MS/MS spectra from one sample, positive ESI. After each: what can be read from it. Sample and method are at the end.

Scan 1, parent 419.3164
mz:75.0269 ab:112
mz:84.9056 ab:11
mz:85.1017 ab:380 C6H13+
mz:86.0955 ab:11
mz:90.9771 ab:13
mz:91.0548 ab:20
mz:92.0532 ab:16
mz:118.0865 ab:43
mz:127.1489 ab:20
mz:130.0651 ab:26
mz:132.9882 ab:11
mz:136.0757 ab:19
mz:149.0233 ab:999 C8H5O3+
mz:162.0913 ab:84
mz:167.0342 ab:46 C8H7O4+
mz:167.0706 ab:12
mz:172.0755 ab:56
mz:173.0596 ab:17
mz:177.0546 ab:15
mz:177.9195 ab:12
mz:188.0934 ab:150
mz:210.0949 ab:102
mz:230.1399 ab:26
mz:235.0868 ab:15
mz:283.1077 ab:32
mz:287.2114 ab:18
Identity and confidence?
Ion C26H43O4+, likely [M+H]+ of C26H42O4; structure open. Likely class: Benzene and substituted derivatives. A better scan would help confirm this. It comes off at 4.8 min.

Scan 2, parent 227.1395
mz:86.0606 ab:211 C4H8NO+ (C7H11NO2 lost)
mz:86.0969 ab:539 C5H12N+ (C6H7NO3 lost)
mz:90.9771 ab:591
mz:100.0397 ab:55 C4H6NO2+ (C7H13NO lost)
mz:108.0448 ab:25 C6H6NO+ (C5H13NO2 lost)
mz:114.0552 ab:84 C5H8NO2+ (C6H11NO lost)
mz:114.0915 ab:90 C6H12NO+ (C5H7NO2 lost)
mz:114.9566 ab:27
mz:117.9802 ab:41
mz:125.0708 ab:30 C6H9N2O+ (C5H10O2 lost)
mz:128.1073 ab:65 C7H14NO+ (C4H5NO2 lost)
mz:136.1118 ab:33 C9H14N+ (C2H5NO3 lost)
mz:153.1385 ab:40 C9H17N2+ (C2H2O3 lost)
mz:158.9641 ab:60
mz:161.9698 ab:53
mz:162.0913 ab:22
mz:162.9724 ab:30
mz:163.0959 ab:47
mz:168.1016 ab:40 C9H14NO2+ (C2H5NO lost)
mz:181.1339 ab:43 C10H17N2O+ (CH2O2 lost)
mz:182.1543 ab:30
mz:185.0708 ab:52
mz:185.1285 ab:165 C9H17N2O2+ (C2H2O lost)
mz:199.1444 ab:83 C10H19N2O2+ (CO lost)
mz:199.1802 ab:22
mz:209.1299 ab:47
mz:213.0657 ab:64
mz:227.1391 ab:999 precursor
What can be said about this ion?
The ion is C11H19N2O3+. Likely class: Carboxylic acids and derivatives. It comes off at 4.8 min.

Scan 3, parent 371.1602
mz:79.0548 ab:63 C6H7+
mz:106.0654 ab:34
mz:107.0493 ab:45 C7H7O+
mz:111.0442 ab:32
mz:129.0549 ab:42 C6H9O3+
mz:134.0601 ab:829 C8H8NO+
mz:135.0441 ab:187 C8H7O2+
mz:137.1070 ab:53 C8H13N2+
mz:152.0706 ab:191 C8H10NO2+
mz:153.0547 ab:152 C8H9O3+
mz:172.0762 ab:56 C11H10NO+ (C9H13NO4 lost)
mz:176.0704 ab:387 C10H10NO2+ (C10H13NO3 lost)
mz:194.0811 ab:999 C10H12NO3+ (C10H11NO2 lost)
mz:195.0656 ab:51 C10H11O4+ (C10H12N2O lost)
mz:206.0968 ab:29
mz:209.1287 ab:32
mz:210.0913 ab:599 C14H12NO+ (C6H11NO4 lost)
mz:222.0913 ab:56 C15H12NO+ (C5H11NO4 lost)
mz:229.1701 ab:56
mz:234.0913 ab:241 C16H12NO+ (C4H11NO4 lost)
mz:236.0916 ab:497 C12H14NO4+ (C8H9NO lost)
mz:241.1716 ab:29
mz:251.1180 ab:115 C16H15N2O+ (C4H8O4 lost)
mz:252.1022 ab:81 C16H14NO2+ (C4H9NO3 lost)
mz:269.1278 ab:35
mz:293.1273 ab:55 C18H17N2O2+ (C2H6O3 lost)
mz:294.1124 ab:108 C18H16NO3+ (C2H7NO2 lost)
mz:353.2588 ab:38
Which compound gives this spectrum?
Ion formula probably C20H23N2O5+. It comes off at 4.8 min.

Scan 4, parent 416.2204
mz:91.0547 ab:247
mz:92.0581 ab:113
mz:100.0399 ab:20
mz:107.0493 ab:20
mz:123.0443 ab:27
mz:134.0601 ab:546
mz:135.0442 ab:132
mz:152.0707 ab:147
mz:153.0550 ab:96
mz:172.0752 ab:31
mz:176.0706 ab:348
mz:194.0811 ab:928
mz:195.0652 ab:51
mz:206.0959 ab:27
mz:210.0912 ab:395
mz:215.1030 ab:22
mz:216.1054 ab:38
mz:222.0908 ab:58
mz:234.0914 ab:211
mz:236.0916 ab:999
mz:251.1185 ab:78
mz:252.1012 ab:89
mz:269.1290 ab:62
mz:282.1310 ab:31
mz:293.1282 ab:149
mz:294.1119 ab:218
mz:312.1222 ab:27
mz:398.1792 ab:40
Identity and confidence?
Small ions: 153.0550 C8H9O3+, 91.0547 C7H7+. Candidate ion formulas, none certain: C19H34N3O5S+, score 0.08. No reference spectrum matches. It comes off at 4.8 min.

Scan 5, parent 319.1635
mz:84.0451 ab:14
mz:84.0813 ab:129 C5H10N+
mz:90.9772 ab:15
mz:91.0547 ab:840 C7H7+
mz:100.0397 ab:187 C4H6NO2+
mz:101.0172 ab:187
mz:102.0916 ab:12
mz:112.0397 ab:42 C5H6NO2+
mz:120.0811 ab:17
mz:122.0962 ab:18
mz:137.1073 ab:46 C8H13N2+ (C9H10O4 lost)
mz:138.0913 ab:51 C8H12NO+ (C9H11NO3 lost)
mz:140.0706 ab:27
mz:154.0862 ab:99 C8H12NO2+ (C9H11NO2 lost)
mz:165.1022 ab:162 C9H13N2O+ (C8H10O3 lost)
mz:168.1018 ab:22
mz:181.0975 ab:27
mz:183.1127 ab:38
mz:201.1234 ab:999 C9H17N2O3+ (C8H6O lost)
mz:203.1431 ab:24
mz:219.1743 ab:704 C15H23O+ (C2N2O3 lost)
mz:319.1641 ab:119 precursor
Annotation?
Tentatively Terragine B, O=C(Cc1ccccc1)N(O)CCCCCN1C(=O)CCC1=O (C17H22N2O4, [M+H]+). It comes off at 4.9 min.
Chance of each structure for C17H22N2O4 [M+H]+: Terragine B, O=C(Cc1ccccc1)N(O)CCCCCN1C(=O)CCC1=O, p=62%; none of these, p=38%

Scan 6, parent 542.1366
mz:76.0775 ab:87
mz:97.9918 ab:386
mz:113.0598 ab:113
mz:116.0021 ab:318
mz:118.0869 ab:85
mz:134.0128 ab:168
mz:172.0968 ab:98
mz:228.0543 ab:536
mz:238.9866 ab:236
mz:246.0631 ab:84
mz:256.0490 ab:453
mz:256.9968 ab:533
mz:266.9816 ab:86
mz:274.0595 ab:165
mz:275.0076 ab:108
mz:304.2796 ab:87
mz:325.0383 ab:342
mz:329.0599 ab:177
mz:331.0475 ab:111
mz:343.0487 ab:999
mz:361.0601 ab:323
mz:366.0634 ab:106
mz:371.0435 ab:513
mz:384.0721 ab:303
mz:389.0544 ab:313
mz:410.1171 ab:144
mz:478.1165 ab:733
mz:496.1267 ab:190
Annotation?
Small ions: 118.0869 C5H12NO2+. No confident formula. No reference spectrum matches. It comes off at 4.9 min.

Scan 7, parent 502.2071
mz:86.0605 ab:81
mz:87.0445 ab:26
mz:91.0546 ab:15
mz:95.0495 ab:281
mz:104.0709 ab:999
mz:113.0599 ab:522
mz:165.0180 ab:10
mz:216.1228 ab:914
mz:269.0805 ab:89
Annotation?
Candidate ion formulas, none certain: C26H32NO9+, score 0.80. If C26H32NO9+: assigned ions: 269.0805 C16H13O4+, 216.1228 C10H18NO4+, 113.0599 C6H9O2+, 95.0495 C6H7O+. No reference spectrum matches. It comes off at 4.9 min.

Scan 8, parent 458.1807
mz:91.0546 ab:72 C7H7+
mz:95.0495 ab:310 C6H7O+
mz:113.0599 ab:418 C6H9O2+
mz:153.0181 ab:13
mz:165.0181 ab:44 C8H5O4+
mz:172.0966 ab:999 C8H14NO3+
mz:223.0751 ab:20
mz:241.0855 ab:52 C15H13O3+
mz:269.0804 ab:407 C16H13O4+ (C8H15NO4 lost)
Which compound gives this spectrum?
Ion formula probably C24H28NO8+. It comes off at 4.9 min.

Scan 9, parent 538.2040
mz:113.0600 ab:17
mz:118.0864 ab:27
mz:140.0682 ab:15
mz:208.0943 ab:64 C9H15NNaO3+
mz:252.1204 ab:999 C11H19NNaO4+
mz:270.1308 ab:22
mz:291.0623 ab:31
mz:309.0729 ab:473 C16H14NaO5+
mz:538.2043 ab:227 precursor
What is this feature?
[M+Na]+ of C27H33NO9; a weak lead is Actinoflavoside, CC(O)C(C)C(=O)NC1CC(Oc2cc(CO)c3c(c2O)OC(c2ccccc2)CC3=O)OC(C)C1O or something close to it. Likely class: Flavonoids. It comes off at 4.9 min.
Chance of each structure for C27H33NO9 [M+Na]+: Actinoflavoside, CC(O)C(C)C(=O)NC1CC(Oc2cc(CO)c3c(c2O)OC(c2ccccc2)CC3=O)OC(C)C1O, p=45%; none of these, p=55%

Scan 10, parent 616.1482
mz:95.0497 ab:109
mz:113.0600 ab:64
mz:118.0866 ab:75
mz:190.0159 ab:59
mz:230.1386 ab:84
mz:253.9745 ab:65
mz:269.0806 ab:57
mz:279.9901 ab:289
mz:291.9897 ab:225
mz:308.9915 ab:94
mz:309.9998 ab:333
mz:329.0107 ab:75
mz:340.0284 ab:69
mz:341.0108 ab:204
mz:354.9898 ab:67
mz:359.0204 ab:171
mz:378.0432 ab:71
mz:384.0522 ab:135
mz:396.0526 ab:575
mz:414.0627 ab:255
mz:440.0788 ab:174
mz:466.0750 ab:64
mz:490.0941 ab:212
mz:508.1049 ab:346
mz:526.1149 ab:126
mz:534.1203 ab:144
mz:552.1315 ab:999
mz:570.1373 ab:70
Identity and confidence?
Precursor loses CH2O2 + H2O to 552.1315. Small ions: 118.0866 C5H12NO2+, 113.0600 C6H9O2+, 95.0497 C6H7O+. Candidate ion formulas, none certain: C23H31NNaO17+, score 0.09. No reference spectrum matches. It comes off at 4.9 min.

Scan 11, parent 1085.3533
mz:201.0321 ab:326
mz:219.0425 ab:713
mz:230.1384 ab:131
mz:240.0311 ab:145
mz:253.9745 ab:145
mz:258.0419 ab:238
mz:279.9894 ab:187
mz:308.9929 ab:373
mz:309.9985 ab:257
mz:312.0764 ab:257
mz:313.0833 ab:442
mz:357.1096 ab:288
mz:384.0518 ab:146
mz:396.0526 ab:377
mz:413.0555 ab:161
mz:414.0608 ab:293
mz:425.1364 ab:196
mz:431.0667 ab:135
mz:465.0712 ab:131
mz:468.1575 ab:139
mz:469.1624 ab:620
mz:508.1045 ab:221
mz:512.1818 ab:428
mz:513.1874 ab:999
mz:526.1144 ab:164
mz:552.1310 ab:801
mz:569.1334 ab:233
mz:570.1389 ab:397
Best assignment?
No confident formula. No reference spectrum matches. It comes off at 4.9 min.

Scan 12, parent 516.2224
mz:83.0496 ab:34
mz:85.0653 ab:12
mz:95.0495 ab:239 C6H7O+
mz:100.0760 ab:54 C5H10NO+
mz:101.0600 ab:50 C5H9O2+
mz:113.0599 ab:507 C6H9O2+
mz:118.0864 ab:999 C5H12NO2+
mz:230.1384 ab:979 C11H20NO4+
mz:269.0806 ab:52 C16H13O4+
Identity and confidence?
[M+H]+ of C27H33NO9; a weak lead is Actinoflavoside, CC(O)C(C)C(=O)NC1CC(Oc2cc(CO)c3c(c2O)OC(c2ccccc2)CC3=O)OC(C)C1O or something close to it. It comes off at 4.9 min.
Chance of each structure for C27H33NO9 [M+H]+: Actinoflavoside, CC(O)C(C)C(=O)NC1CC(Oc2cc(CO)c3c(c2O)OC(c2ccccc2)CC3=O)OC(C)C1O, p=33%; none of these, p=67%

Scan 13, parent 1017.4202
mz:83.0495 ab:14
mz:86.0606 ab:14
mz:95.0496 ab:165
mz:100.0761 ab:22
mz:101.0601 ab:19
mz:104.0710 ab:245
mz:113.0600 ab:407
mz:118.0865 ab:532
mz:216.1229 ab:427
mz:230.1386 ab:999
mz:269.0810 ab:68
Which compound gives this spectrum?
Small ions: 118.0865 C5H12NO2+, 113.0600 C6H9O2+, 104.0710 C4H10NO2+, 95.0496 C6H7O+. No confident formula. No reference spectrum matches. It comes off at 4.9 min.

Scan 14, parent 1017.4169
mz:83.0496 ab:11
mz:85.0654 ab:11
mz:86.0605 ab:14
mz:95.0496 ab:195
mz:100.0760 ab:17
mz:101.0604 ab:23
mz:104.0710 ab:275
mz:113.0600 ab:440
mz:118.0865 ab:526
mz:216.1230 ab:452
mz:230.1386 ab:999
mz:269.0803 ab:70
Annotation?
Small ions: 118.0865 C5H12NO2+, 113.0600 C6H9O2+, 104.0710 C4H10NO2+, 95.0496 C6H7O+. No confident formula. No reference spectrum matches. It comes off at 5.0 min.

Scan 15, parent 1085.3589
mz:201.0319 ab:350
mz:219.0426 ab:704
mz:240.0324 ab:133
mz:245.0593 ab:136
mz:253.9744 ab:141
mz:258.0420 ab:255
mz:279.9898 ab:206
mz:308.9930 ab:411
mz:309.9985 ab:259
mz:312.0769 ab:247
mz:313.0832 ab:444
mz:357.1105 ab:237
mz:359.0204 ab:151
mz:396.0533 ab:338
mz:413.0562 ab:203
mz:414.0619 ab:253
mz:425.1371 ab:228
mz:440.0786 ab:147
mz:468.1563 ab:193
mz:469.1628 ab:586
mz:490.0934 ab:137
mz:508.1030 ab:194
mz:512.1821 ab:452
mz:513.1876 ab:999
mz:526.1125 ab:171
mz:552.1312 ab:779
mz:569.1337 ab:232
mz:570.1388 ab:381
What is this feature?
No confident formula. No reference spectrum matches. It comes off at 5.0 min.

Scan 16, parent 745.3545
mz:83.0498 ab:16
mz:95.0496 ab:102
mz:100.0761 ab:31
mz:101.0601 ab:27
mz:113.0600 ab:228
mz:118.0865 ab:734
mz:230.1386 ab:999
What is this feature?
Small ions: 118.0865 C5H12NO2+, 113.0600 C6H9O2+, 95.0496 C6H7O+. Candidate ion formulas, none certain: C38H53N2O13+, score 0.09. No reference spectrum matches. It comes off at 5.0 min.

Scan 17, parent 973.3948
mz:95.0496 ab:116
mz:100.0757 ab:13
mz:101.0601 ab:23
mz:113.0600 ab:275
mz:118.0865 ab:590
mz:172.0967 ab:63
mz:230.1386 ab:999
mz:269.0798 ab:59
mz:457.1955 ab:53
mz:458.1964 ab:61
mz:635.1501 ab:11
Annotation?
Small ions: 118.0865 C5H12NO2+, 113.0600 C6H9O2+, 95.0496 C6H7O+. No confident formula. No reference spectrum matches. It comes off at 5.0 min.

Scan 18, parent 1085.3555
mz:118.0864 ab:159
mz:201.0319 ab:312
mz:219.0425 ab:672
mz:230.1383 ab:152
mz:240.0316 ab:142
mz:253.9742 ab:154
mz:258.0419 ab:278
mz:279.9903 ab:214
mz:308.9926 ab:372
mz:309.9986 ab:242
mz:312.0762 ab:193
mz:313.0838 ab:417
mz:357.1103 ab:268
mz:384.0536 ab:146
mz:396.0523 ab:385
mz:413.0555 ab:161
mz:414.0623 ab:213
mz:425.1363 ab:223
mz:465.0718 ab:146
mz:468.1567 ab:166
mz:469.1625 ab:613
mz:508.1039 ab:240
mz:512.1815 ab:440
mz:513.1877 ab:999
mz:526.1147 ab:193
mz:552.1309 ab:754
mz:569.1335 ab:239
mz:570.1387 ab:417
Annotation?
Small ions: 118.0864 C5H12NO2+. No confident formula. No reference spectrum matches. It comes off at 5.0 min.

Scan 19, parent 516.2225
mz:83.0497 ab:34
mz:85.0653 ab:11
mz:95.0496 ab:234 C6H7O+
mz:100.0760 ab:52 C5H10NO+
mz:101.0600 ab:47 C5H9O2+
mz:113.0599 ab:508 C6H9O2+
mz:118.0864 ab:999 C5H12NO2+
mz:230.1385 ab:991 C11H20NO4+
mz:269.0807 ab:42 C16H13O4+
Identity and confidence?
[M+H]+ of C27H33NO9; a weak lead is Actinoflavoside, CC(O)C(C)C(=O)NC1CC(Oc2cc(CO)c3c(c2O)OC(c2ccccc2)CC3=O)OC(C)C1O or something close to it. It comes off at 5.0 min.
Chance of each structure for C27H33NO9 [M+H]+: Actinoflavoside, CC(O)C(C)C(=O)NC1CC(Oc2cc(CO)c3c(c2O)OC(c2ccccc2)CC3=O)OC(C)C1O, p=33%; none of these, p=67%

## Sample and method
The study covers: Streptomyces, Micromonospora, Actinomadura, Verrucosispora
Acquired on: Q Exactive
Sample metadata: strain: PTE-028; time: 7 days; extract: ethyl acetate; material: bacterial culture crude extract; method: Q Exactive, C18, positive mode; medium: medium A1
Data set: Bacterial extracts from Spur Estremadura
